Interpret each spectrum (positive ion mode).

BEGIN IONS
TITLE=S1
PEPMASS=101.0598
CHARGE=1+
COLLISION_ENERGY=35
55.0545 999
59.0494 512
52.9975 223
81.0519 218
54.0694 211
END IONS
Likely formula C5H8O2 ([M+H]+, ion C5H9O2+). Retention time: 818 s.
Peak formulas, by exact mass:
  m/z 55.0545 C4H7+ loss of CH2O2
  m/z 59.0494 C3H7O+ loss of C2H2O
Possible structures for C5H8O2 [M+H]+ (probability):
  CCC(=O)C(C)=O: 0.33
  Allyl acetate, C=CCOC(C)=O: 0.09
  Acetylacetone, CC(=O)CC(C)=O: 0.09
  other: 0.49

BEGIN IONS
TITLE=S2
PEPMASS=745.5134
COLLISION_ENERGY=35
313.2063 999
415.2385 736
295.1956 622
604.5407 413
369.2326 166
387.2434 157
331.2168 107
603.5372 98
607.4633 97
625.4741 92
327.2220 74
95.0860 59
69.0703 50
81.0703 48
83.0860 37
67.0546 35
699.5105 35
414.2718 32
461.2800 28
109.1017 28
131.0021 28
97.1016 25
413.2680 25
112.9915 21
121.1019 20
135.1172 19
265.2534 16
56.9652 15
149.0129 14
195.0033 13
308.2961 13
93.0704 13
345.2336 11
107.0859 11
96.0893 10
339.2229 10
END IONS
By mass alone: 95.0860 C7H11+. Candidate ion formulas, none certain: C40H74ClN2O8+, score 0.25. Retention time: 702 s.

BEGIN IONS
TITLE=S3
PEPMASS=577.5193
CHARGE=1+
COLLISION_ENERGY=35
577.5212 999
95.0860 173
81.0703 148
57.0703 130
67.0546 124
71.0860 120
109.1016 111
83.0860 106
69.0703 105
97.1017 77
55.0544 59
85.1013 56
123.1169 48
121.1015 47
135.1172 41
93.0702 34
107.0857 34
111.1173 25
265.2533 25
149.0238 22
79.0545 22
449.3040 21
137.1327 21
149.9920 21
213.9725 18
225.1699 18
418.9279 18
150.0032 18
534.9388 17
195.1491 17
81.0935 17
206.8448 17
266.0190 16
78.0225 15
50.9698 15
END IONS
Tentative composition C37H69O4+. Likely class: Glycerolipids. Retention time: 626 s.
Peak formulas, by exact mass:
  m/z 55.0544 C4H7+
  m/z 57.0703 C4H9+
  m/z 67.0546 C5H7+
  m/z 69.0703 C5H9+
  m/z 71.0860 C5H11+
  m/z 79.0545 C6H7+
  m/z 81.0703 C6H9+
  m/z 83.0860 C6H11+
  m/z 85.1013 C6H13+
  m/z 93.0702 C7H9+
  m/z 95.0860 C7H11+
  m/z 97.1017 C7H13+
  m/z 107.0857 C8H11+
  m/z 109.1016 C8H13+
  m/z 111.1173 C8H15+
  m/z 121.1015 C9H13+
  m/z 123.1169 C9H15+
  m/z 135.1172 C10H15+
  m/z 137.1327 C10H17+
  m/z 265.2533 C18H33O+
  m/z 577.5212 precursor

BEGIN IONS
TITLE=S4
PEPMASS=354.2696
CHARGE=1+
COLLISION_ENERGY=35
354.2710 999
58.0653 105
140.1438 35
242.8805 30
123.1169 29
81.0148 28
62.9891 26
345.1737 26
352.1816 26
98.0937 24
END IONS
By mass alone: 140.1438 C9H18N+, 123.1169 C9H15+, 58.0653 C3H8N+. Retention time: 690 s.

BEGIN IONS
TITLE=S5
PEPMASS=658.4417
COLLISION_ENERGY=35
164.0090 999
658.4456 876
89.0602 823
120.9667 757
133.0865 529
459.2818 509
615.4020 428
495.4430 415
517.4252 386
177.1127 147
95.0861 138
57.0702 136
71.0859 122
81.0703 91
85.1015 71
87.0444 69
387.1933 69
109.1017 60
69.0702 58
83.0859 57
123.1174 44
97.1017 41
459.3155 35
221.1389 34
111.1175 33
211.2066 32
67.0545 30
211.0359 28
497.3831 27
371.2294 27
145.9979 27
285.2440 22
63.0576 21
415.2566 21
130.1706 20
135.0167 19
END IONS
Likely formula C33H66NO8P ([M+Na]+, ion C33H66NNaO8P+). Likely class: Glycerophospholipids. Retention time: 678 s.
Peak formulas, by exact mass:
  m/z 57.0702 C4H9+
  m/z 69.0702 C5H9+
  m/z 71.0859 C5H11+
  m/z 81.0703 C6H9+
  m/z 83.0859 C6H11+
  m/z 85.1015 C6H13+
  m/z 87.0444 C4H7O2+
  m/z 95.0861 C7H11+
  m/z 97.1017 C7H13+
  m/z 109.1017 C8H13+
  m/z 123.1174 C9H15+
  m/z 164.0090 C2H8NNaO4P+
  m/z 387.1933 C17H33NaO6P+
  m/z 495.4430 C31H59O4+
  m/z 517.4252 C31H58NaO4+
  m/z 615.4020 C31H61NaO8P+ loss of C2H5N
  m/z 658.4456 precursor

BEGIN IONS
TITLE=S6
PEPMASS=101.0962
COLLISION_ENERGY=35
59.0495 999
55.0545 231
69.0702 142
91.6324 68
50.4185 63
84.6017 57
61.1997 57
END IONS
Likely formula C6H12O ([M+H]+, ion C6H13O+). Likely class: Organooxygen compounds. The spectrum may be mixed. Retention time: 720 s.
Peak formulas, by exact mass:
  m/z 55.0545 C4H7+ loss of C2H6O
  m/z 59.0495 C3H7O+ loss of C3H6
  m/z 69.0702 C5H9+ loss of CH4O
Possible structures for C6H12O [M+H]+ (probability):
  Methyl isobutyl ketone, CC(=O)CC(C)C: 0.30
  1-methoxypent-1-ene, CCCC=COC: 0.21
  1-methoxy-3-methylbut-1-ene, COC=CC(C)C: 0.07
  other: 0.42

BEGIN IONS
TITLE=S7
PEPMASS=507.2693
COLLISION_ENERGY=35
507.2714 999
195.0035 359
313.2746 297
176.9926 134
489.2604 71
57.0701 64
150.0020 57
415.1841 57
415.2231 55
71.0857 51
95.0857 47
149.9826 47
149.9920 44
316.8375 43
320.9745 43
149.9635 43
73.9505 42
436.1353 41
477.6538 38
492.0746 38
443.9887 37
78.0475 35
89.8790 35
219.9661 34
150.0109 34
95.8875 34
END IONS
Tentatively the lipid LPG 16:0 (C22H45O9P, [M+Na]+). Retention time: 680 s.
Peak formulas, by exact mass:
  m/z 57.0701 C4H9+
  m/z 71.0857 C5H11+
  m/z 95.0857 C7H11+
  m/z 176.9926 C3H7NaO5P+
  m/z 195.0035 C3H9NaO6P+
  m/z 313.2746 C19H37O3+
  m/z 415.2231 C19H37NaO6P+ loss of C3H8O3
  m/z 489.2604 C22H43NaO8P+ loss of H2O
  m/z 507.2714 precursor

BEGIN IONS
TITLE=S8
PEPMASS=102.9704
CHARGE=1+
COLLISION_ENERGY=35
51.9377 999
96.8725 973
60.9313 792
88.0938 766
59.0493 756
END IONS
Reads as inorganic or metal-containing ion. Retention time: 713 s.

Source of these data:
Sample origin: Vibrio cholerae
Mass spectrometer: Thermo Fusion Orbitrap
This injection: strain: N16961 background; method: rp pos; material: bacterial cells; factor: mutanat; sample source: Bacterial origin
Dataset: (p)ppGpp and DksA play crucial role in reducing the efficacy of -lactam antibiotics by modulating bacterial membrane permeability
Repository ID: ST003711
